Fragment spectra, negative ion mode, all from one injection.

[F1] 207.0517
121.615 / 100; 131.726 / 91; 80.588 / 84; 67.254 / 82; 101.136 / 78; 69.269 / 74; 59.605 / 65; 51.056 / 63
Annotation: Ion formula probably C7H11O7-. This scan alone may not settle the call. Much of the strong signal is not assigned to this ion. Observed at 10.4 min. Collision energy 53.

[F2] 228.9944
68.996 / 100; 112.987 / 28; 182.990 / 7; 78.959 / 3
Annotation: Ion formula probably C4H3F6O4-. (p = 0.84). Observed at 10.4 min. Collision energy 53.
Assigned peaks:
68.996 = CF3-
182.990 = C3HF6O2-

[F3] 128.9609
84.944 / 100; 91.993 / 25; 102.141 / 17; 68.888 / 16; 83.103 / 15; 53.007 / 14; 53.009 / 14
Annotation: Reads as inorganic or metal-containing ion. This scan alone may not settle the call. (p = 0.78). Observed at 10.4 min. Collision energy 53.

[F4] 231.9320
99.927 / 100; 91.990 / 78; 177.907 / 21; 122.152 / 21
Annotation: Reads as inorganic or metal-containing ion. This scan alone may not settle the call. (p = 0.78). Observed at 10.4 min. Collision energy 53.

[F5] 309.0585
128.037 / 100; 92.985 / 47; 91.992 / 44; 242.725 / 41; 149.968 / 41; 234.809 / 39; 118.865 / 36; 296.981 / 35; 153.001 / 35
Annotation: Reads as inorganic or metal-containing ion. (p = 0.65). Observed at 10.5 min. Collision energy 53.

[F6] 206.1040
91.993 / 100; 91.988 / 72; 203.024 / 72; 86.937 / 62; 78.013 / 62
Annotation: Ion formula probably C8H16NO5-. This scan alone may not settle the call. Much of the strong signal is not assigned to this ion. Observed at 10.5 min. Collision energy 53.

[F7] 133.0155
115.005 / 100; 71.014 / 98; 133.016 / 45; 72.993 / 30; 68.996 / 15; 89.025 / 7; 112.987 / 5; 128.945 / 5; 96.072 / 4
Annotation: Ion formula probably C5HN4O-. This scan alone may not settle the call. Observed at 10.5 min. Collision energy 53.

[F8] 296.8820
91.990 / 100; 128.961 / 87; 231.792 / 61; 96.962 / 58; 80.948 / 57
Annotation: Reads as inorganic or metal-containing ion. (p = 0.65). Observed at 10.5 min. Collision energy 53.

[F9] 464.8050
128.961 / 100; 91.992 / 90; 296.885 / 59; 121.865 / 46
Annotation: Reads as inorganic or metal-containing ion. This scan alone may not settle the call. (p = 0.78). Observed at 10.6 min. Collision energy 53.

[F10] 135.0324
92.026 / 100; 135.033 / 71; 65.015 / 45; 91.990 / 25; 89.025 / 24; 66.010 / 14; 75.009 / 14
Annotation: Neutral losses: HNCO to 92.026. Observed at 10.6 min. Collision energy 53.

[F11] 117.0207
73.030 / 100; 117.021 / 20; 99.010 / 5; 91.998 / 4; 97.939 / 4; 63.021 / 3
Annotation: Ion formula probably C5HN4-. This ion alone may not settle the call. Observed at 10.6 min. Collision energy 53.

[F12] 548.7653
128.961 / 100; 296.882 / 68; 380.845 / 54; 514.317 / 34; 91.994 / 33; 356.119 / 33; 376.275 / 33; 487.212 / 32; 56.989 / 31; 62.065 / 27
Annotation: Reads as inorganic or metal-containing ion. This scan alone may not settle the call. (p = 0.78). Observed at 10.6 min. Collision energy 53.

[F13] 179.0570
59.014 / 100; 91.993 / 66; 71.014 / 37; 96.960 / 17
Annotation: Ion formula probably C7H7N4O2-. This scan alone may not settle the call. (p = 0.80). Observed at 10.6 min. Collision energy 53.
Assigned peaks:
59.014 = C2H3O2-
71.014 = C3H3O2-

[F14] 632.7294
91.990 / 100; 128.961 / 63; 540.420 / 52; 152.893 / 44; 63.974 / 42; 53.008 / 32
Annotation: Reads as inorganic or metal-containing ion. This scan alone may not settle the call. (p = 0.78). Observed at 10.6 min. Collision energy 53.

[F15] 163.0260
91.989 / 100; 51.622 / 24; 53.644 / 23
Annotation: Ion formula probably C6H3N4O2-. This scan alone may not settle the call. Observed at 10.7 min. Collision energy 53.

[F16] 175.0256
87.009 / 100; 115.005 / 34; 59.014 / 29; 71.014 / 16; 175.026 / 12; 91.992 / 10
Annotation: Possibly a dimer of the ion at 87.009. Neutral losses: C2H4O2 to 115.005. Fragments with one fitting formula: 71.014 C3H3O2-, 59.014 C2H3O2-. Observed at 10.8 min. Collision energy 53.

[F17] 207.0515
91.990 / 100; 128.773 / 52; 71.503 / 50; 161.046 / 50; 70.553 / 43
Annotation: Ion formula probably C7H11O7-. This scan alone may not settle the call. (p = 0.89). Observed at 10.8 min. Collision energy 53.
Assigned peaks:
161.046 = C6H9O5-

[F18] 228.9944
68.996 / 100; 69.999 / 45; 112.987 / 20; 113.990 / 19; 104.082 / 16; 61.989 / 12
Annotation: Ion formula probably C4H3F6O4-. This scan alone may not settle the call. Observed at 10.8 min. Collision energy 53.

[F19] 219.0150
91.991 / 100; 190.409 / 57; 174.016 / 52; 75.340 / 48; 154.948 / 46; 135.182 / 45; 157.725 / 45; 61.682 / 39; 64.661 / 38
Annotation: Reads as inorganic or metal-containing ion. This scan alone may not settle the call. (p = 0.78). Observed at 10.8 min. Collision energy 53.

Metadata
Source: Mus musculus
Acquired on: Thermo Q Exactive Orbitrap
Sample metadata: material: duodenum intestinal content; time: 4 h after injection; treatment: vehicle (saline); treatment group: Vehicle; chromatography: HILIC; Merck SeQuant ZIC-HILIC (150 x 2.1 mm, 5 µm); sample source: Intestinal content
Title: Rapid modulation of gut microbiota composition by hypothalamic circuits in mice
